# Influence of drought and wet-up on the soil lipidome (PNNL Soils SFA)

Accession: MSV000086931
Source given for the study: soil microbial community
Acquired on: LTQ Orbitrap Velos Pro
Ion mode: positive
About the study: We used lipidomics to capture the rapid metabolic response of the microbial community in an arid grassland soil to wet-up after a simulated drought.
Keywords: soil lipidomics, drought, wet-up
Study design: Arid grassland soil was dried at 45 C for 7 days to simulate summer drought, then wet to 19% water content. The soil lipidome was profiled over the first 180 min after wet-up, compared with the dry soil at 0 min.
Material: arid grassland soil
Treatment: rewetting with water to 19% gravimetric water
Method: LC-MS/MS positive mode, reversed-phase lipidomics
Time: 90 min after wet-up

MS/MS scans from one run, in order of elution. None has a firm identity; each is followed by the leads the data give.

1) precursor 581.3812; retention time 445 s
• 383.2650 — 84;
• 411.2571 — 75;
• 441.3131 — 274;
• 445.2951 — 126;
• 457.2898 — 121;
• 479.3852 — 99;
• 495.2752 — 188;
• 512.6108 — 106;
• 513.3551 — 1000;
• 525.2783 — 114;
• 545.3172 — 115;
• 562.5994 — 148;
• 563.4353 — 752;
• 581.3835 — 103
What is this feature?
Best ion formula, uncertain: C36H53O6+. A better scan would help confirm this. Much of the strong signal is not assigned to this ion.

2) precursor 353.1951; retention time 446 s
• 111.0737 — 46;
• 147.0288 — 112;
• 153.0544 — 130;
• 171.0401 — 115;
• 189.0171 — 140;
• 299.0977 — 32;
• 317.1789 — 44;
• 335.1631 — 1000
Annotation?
The ion is C19H29O6+. A better scan would help confirm this. Much of the strong signal is not assigned to this ion.

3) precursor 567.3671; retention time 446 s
• 221.0804 — 178 = C12H13O4+;
• 237.0754 — 673 = C12H13O5+;
• 275.1275 — 278 = C16H19O4+;
• 277.1430 — 303 = C16H21O4+;
• 293.1379 — 556 = C16H21O5+;
• 295.1165 — 199 = C15H19O6+;
• 345.1696 — 243 = C20H25O5+;
• 355.1901 — 285 = C22H27O4+;
• 357.1693 — 521 = C21H25O5+;
• 375.1795 — 1000 = C21H27O6+;
• 413.2311 — 252 = C25H33O5+;
• 481.2941 — 167 = C30H41O5+;
• 495.3099 — 190 = C31H43O5+;
• 499.3050 — 257 = C30H43O6+
Annotation?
C35H51O6+; most likely C35H50O6 as [M+H]+. No structure assigned. Estimated probability 0.83.

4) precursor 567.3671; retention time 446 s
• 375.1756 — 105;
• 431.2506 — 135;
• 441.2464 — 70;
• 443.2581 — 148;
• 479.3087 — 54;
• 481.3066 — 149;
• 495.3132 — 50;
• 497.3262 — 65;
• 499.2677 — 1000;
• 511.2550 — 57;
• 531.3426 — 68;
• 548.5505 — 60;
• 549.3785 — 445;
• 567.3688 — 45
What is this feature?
The ion is C35H51O6+. A better scan would help confirm this. Much of the strong signal is not assigned to this ion.

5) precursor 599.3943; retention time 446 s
• 167.1064 — 230 = C10H15O2+;
• 199.1325 — 1000 = C11H19O3+;
• 200.1360 — 548;
• 289.1432 — 230 = C17H21O4+;
• 291.1584 — 288 = C17H23O4+;
• 307.1534 — 494 = C17H23O5+;
• 355.1908 — 368 = C22H27O4+;
• 359.1852 — 241 = C21H27O5+;
• 371.1848 — 301 = C22H27O5+;
• 373.2001 — 354 = C22H29O5+;
• 389.1947 — 407 = C22H29O6+;
• 407.2050 — 477 = C22H31O7+;
• 427.2475 — 239 = C26H35O5+;
• 445.2566 — 253 = C26H37O6+
Best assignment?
Best ion formula, uncertain: C36H55O7+. Estimated probability 0.59.

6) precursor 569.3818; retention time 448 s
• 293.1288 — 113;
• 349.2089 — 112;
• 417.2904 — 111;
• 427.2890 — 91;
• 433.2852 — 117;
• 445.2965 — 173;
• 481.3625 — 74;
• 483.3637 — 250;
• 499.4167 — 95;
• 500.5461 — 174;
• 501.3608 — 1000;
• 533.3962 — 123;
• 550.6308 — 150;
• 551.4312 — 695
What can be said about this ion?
The ion is C35H53O6+. A better scan would help confirm this. Much of the strong signal is not assigned to this ion.

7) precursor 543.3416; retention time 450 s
• 95.0852 — 215 = C7H11+;
• 109.1008 — 202 = C8H13+;
• 133.1008 — 1000 = C10H13+;
• 147.0800 — 472 = C10H11O+;
• 148.0832 — 231;
• 183.1012 — 626 = C10H15O3+;
• 195.1372 — 394 = C12H19O2+;
• 241.1063 — 169 = C12H17O5+;
• 279.1202 — 162;
• 289.1433 — 170 = C17H21O4+;
• 290.2682 — 239 = C16H36NO3+;
• 307.1521 — 278 = C17H23O5+;
• 486.3415 — 564;
• 487.3466 — 372
Annotation?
Best ion formula, uncertain: C31H47N2O6+. A better scan would help confirm this. Estimated probability 0.78.

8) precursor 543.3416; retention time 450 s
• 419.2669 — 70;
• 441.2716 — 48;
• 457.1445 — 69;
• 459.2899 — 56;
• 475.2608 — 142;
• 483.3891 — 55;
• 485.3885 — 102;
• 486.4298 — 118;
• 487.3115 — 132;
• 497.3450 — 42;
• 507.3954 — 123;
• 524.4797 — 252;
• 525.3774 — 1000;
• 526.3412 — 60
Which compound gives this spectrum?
Best ion formula, uncertain: C31H47N2O6+. A better scan would help confirm this. Much of the strong signal is not assigned to this ion.
